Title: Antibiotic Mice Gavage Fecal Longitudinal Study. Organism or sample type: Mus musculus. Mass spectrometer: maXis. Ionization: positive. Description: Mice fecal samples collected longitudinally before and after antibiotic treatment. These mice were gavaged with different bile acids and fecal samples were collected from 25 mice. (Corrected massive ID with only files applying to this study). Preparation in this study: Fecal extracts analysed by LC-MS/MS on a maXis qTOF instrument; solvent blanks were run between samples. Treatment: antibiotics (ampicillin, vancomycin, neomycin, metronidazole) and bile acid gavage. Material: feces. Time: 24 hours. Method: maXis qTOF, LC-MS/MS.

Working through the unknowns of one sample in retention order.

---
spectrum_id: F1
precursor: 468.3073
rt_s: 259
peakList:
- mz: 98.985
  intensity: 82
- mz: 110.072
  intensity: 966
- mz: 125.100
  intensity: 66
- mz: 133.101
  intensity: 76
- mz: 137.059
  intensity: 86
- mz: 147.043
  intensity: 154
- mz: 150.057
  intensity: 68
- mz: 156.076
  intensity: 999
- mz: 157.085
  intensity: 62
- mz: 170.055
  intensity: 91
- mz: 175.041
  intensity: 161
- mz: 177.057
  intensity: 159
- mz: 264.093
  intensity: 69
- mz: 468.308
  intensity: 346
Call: Ion formula probably C24H42N3O6+. A better scan would help confirm this. Estimated probability 0.76.
Assigned peaks: 468.308 = precursor | 177.057 = C13H7N+• | 170.055 = C6H8N3O3+ | 157.085 = C8H13O3+ | 156.076 = C6H10N3O2+ | 147.043 = C9H7O2+ | 137.059 = C8H9O2+ | 133.101 = C10H13+

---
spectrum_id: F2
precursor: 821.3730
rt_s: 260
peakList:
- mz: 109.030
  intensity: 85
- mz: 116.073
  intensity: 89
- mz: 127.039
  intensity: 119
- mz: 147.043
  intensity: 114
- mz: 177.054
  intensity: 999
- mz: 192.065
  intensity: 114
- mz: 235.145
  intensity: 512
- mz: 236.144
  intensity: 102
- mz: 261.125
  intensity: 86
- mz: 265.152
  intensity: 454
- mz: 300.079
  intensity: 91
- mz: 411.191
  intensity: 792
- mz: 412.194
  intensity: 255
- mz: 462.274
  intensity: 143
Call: Ion formula probably C46H53N4O10+. Estimated probability 0.90.
Assigned peaks: 462.274 = C28H36N3O3+ | 411.191 = C23H27N2O5+ | 265.152 = C14H21N2O3+ | 236.144 = C17H18N+ | 235.145 = C13H19N2O2+ | 192.065 = C10H10NO3+ | 177.054 = C10H9O3+ | 127.039 = C6H7O3+

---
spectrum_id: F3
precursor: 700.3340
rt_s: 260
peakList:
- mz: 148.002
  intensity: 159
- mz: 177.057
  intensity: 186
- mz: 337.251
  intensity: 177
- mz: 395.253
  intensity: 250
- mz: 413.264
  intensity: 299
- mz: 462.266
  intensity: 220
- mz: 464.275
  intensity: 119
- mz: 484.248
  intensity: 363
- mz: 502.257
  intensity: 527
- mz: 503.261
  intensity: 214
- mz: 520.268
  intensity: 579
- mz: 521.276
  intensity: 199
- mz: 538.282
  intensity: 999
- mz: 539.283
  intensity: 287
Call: [M+Na]+ of C32H55NO12S; a weak lead is CC(CCC(=O)NCCS(=O)(=O)O)C1CCC2C3C(O)CC4CC(OC5OC(CO)C(O)C(O)C5O)CCC4(C)C3CC(O)C12C or something close to it. Estimated probability 0.52.
Assigned peaks: 520.268 = C26H43NNaO6S+ | 413.264 = C24H38NaO4+ | 395.253 = C24H36NaO3+

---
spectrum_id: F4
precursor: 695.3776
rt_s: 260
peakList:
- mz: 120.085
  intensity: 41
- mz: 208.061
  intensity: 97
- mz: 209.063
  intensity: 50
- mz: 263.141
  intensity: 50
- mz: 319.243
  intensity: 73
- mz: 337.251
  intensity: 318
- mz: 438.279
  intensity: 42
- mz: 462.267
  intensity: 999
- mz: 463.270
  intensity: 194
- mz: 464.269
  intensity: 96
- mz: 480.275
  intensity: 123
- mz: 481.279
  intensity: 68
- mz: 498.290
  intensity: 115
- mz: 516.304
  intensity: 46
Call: [M+NH4]+ of C32H55NO12S; a weak lead is CC(CCC(=O)NCCS(=O)(=O)O)C1CCC2C3C(O)CC4CC(OC5OC(CO)C(O)C(O)C5O)CCC4(C)C3CC(O)C12C or something close to it. Estimated probability 0.50.
Possible structures for C32H55NO12S [M+NH4]+ (probability): CC(CCC(=O)NCCS(=O)(=O)O)C1CCC2C3C(O)CC4CC(OC5OC(CO)C(O)C(O)C5O)CCC4(C)C3CC(O)C12C: 40% | CC(CCC(=O)NCCS(=O)(=O)O)C1CCC2C3C(OC4OC(CO)C(O)C(O)C4O)CC4CC(O)CCC4(C)C3CC(O)C12C (in silico): 3% | something else: 57%
Assigned peaks: 462.267 = C22H40NO9+ | 263.141 = C11H23N2O3S+ | 209.063 = C11H13O2S+ | 208.061 = C10H10NO4+

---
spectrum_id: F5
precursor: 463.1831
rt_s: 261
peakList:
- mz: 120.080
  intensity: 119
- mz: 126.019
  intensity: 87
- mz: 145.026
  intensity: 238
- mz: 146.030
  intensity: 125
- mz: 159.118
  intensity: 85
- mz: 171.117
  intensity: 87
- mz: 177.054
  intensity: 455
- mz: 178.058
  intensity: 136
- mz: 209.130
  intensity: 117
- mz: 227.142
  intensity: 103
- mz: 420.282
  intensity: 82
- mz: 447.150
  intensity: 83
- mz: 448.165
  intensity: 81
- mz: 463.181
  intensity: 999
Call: [M+Na]+ of C24H28N2O6; best candidate, uncertain: Diferuloyl putrescine, COc1cc(C=CC(=O)NCCCCNC(=O)C=Cc2ccc(O)c(OC)c2)ccc1O. This ion alone may not settle the call. Estimated probability 0.59.
Assigned peaks: 463.181 = precursor | 447.150 = C23H24N2NaO6+ (loss of CH4) | 227.142 = C16H19O+ | 177.054 = C10H9O3+ | 171.117 = C13H15+ | 145.026 = C7H6NaO2+ | 126.019 = C5H4NO3+ | 120.080 = C8H10N+

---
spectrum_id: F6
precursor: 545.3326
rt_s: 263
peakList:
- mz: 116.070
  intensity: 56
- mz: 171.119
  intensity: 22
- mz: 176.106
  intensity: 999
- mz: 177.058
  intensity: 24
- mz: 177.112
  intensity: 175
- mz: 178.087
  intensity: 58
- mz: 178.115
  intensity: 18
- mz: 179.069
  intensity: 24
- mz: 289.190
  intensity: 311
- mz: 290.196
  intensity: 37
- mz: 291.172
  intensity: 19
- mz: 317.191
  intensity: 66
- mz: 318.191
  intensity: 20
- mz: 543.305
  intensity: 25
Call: Likely formula C29H44N4O6 ([M+H]+, ion C29H45N4O6+). Estimated probability 0.75.
Assigned peaks: 289.190 = C17H25N2O2+ | 178.087 = C10H12NO2+ | 176.106 = C11H14NO+ | 116.070 = C5H10NO2+

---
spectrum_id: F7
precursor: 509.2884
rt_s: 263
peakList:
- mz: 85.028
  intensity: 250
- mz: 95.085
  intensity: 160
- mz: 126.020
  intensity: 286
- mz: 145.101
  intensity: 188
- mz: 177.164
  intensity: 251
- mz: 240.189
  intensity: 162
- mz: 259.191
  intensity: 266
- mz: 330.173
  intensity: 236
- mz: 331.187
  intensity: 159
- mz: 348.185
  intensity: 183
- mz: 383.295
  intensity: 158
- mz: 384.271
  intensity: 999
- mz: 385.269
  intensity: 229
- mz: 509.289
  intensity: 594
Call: Likely formula C23H44N2O8S ([M+H]+, ion C23H45N2O8S+). Likely class: Fatty Acyls. A better scan would help confirm this. Estimated probability 0.90.
Possible structures for C23H44N2O8S [M+H]+ (probability): C[N+](C)(C)CC(CC(=O)[O-])OC(=O)CCCCCCCCCCCCC(=O)NCCS(=O)(=O)O (in silico): 20% | something else: 80%
Assigned peaks: 385.269 = C20H37N2O5+ | 348.185 = C16H30NO5S+ | 331.187 = C15H27N2O6+ | 330.173 = C16H28NO4S+ | 259.191 = C14H27O4+ | 177.164 = C13H21+ | 145.101 = C11H13+ | 95.085 = C7H11+ | 85.028 = C4H5O2+

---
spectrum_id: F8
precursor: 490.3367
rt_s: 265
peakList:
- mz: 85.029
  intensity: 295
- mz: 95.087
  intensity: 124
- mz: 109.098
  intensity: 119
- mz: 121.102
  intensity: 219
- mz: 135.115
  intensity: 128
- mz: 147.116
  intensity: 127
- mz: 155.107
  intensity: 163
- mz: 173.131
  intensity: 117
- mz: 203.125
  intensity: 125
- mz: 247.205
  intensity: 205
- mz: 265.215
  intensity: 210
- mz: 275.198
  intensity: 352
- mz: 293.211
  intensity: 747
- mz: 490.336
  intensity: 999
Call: By mass alone: 155.107 C9H15O2+, 147.116 C11H15+, 85.029 C4H5O2+.

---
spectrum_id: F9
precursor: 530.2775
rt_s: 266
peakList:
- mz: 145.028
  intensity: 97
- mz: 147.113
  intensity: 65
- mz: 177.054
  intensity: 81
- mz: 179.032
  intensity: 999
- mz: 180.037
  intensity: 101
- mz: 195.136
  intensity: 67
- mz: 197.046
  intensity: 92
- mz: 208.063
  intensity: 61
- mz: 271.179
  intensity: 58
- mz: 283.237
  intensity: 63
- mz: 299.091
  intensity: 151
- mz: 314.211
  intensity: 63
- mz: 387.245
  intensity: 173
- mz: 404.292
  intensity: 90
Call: Ion formula probably C26H44NO8S+. A better scan would help confirm this. Estimated probability 0.70.
Assigned peaks: 314.211 = C20H28NO2+ | 208.063 = C7H14NO4S+ | 179.032 = C9H7O4+ | 177.054 = C10H9O3+ | 145.028 = C9H5O2+

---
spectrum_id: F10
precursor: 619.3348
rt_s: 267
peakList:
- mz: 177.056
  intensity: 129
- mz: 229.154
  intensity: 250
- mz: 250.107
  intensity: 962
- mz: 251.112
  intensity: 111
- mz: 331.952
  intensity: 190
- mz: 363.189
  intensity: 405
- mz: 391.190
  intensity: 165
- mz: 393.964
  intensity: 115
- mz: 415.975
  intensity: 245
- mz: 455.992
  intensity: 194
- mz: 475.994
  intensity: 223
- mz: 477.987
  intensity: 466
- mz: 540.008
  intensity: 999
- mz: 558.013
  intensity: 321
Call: Unassigned.

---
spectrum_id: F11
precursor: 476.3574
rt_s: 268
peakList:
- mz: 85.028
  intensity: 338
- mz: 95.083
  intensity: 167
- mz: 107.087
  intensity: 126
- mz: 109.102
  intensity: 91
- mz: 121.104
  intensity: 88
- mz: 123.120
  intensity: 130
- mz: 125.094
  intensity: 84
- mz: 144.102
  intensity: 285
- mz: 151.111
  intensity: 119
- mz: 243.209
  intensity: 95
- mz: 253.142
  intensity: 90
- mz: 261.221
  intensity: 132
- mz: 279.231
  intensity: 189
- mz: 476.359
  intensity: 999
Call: Ion formula probably C25H50NO7+. A better scan would help confirm this.

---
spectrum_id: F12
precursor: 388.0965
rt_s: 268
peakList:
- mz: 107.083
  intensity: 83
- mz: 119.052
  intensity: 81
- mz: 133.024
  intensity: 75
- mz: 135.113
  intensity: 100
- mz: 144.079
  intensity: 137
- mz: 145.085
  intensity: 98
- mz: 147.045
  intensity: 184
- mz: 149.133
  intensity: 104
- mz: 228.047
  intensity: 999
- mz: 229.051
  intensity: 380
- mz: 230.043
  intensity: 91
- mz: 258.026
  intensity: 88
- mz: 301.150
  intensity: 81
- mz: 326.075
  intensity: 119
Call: By mass alone: 149.133 C11H17+.

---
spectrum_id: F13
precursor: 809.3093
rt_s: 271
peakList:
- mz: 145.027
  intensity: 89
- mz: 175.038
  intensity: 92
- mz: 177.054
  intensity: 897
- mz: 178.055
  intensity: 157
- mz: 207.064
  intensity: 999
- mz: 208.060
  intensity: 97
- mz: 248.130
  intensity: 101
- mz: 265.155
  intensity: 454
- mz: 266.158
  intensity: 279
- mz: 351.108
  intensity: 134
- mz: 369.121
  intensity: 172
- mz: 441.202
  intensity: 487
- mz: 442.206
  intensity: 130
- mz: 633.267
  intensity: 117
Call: Ion formula probably C41H49N2O15+. Estimated probability 0.85.
Assigned peaks: 369.121 = C23H17N2O3+ | 351.108 = C17H19O8+ | 266.158 = C11H24NO6+ | 265.155 = C14H21N2O3+ | 248.130 = C17H16N2+• | 208.060 = C10H10NO4+ | 207.064 = C11H11O4+ | 177.054 = C10H9O3+ | 175.038 = C10H7O3+ | 145.027 = C9H5O2+

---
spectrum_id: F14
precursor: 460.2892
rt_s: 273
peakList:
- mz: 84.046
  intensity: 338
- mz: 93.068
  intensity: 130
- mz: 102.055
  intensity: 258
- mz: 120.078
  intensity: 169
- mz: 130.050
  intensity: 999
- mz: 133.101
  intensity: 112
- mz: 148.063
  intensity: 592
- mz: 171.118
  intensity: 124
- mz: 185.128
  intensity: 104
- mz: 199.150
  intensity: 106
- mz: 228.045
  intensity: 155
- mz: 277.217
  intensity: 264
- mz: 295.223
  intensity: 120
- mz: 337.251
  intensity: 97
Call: Ion formula C23H42NO8+; adduct and structure open. A better scan would help confirm this. Estimated probability 0.91.
Assigned peaks: 277.217 = C18H29O2+ | 171.118 = C13H15+ | 133.101 = C10H13+ | 130.050 = C5H8NO3+ | 102.055 = C4H8NO2+

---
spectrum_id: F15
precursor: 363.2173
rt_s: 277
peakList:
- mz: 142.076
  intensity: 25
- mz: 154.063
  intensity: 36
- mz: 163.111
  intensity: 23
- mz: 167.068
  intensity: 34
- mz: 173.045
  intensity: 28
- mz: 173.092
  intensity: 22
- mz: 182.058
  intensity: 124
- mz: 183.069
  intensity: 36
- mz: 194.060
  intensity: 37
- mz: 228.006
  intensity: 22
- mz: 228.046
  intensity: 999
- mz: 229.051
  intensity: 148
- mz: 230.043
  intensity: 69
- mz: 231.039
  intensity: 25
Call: Ion formula probably C21H31O5+. A better scan would help confirm this. Much of the strong signal is not assigned to this ion.
